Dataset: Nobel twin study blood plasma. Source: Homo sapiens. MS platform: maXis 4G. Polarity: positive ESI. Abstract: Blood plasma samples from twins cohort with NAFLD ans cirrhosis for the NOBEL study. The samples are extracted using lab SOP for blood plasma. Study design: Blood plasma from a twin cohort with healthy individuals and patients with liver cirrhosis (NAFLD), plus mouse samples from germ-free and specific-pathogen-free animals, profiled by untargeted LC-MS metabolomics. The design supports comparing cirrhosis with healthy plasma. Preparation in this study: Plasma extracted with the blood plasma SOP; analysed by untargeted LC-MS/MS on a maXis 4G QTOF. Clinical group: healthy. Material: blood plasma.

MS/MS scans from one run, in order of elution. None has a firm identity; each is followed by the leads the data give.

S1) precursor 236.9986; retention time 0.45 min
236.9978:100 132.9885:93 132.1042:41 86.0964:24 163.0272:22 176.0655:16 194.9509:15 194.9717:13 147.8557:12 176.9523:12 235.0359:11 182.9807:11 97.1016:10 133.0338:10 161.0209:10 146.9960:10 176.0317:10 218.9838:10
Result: Mass differences fit C3H6 to 194.9509.

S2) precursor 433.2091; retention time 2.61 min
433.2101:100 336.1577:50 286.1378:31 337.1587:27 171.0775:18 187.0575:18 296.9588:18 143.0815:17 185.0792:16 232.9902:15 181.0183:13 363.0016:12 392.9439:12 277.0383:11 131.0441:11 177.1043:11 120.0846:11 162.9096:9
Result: Small ions: 171.0775 C7H11N2O3+, 143.0815 C6H11N2O2+.

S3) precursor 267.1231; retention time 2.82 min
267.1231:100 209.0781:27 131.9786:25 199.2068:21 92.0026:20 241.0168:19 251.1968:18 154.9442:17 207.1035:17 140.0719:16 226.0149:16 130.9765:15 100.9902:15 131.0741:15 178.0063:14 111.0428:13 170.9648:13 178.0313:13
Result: Mass differences fit C2H4O2 to 207.1035.

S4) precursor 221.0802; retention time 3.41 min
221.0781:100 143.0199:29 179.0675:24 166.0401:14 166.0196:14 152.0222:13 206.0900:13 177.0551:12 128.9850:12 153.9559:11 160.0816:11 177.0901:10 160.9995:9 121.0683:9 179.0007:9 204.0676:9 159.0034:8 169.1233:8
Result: Mass differences fit CO2 to 177.0901.

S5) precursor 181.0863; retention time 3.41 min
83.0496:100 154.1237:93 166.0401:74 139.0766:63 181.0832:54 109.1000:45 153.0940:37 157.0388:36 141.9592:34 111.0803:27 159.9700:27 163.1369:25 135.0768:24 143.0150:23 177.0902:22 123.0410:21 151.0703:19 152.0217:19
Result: Mass differences fit C2H2O to 139.0766. Small ions: 139.0766 C8H11O2+, 83.0496 C5H7O+.

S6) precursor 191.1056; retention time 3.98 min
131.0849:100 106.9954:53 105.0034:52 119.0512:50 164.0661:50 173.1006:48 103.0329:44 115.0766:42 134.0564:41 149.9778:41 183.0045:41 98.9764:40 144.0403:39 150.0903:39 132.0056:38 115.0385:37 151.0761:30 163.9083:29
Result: Mass differences fit C2H4O2 to 131.0849. Small ions: 115.0766 C6H11O2+.

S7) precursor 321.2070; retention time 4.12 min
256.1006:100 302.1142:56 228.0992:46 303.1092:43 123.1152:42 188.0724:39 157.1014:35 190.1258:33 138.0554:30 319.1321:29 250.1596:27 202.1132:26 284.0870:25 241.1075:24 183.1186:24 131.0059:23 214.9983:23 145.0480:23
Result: Ion formula probably C19H29O4+. A better scan would help confirm this. Much of the strong signal is not assigned to this ion.

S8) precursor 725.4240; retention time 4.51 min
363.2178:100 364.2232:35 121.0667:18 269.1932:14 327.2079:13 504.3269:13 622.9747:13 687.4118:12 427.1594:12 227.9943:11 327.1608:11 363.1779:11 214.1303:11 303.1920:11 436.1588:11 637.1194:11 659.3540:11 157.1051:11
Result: Ion formula probably C42H61O10+. A better scan would help confirm this.
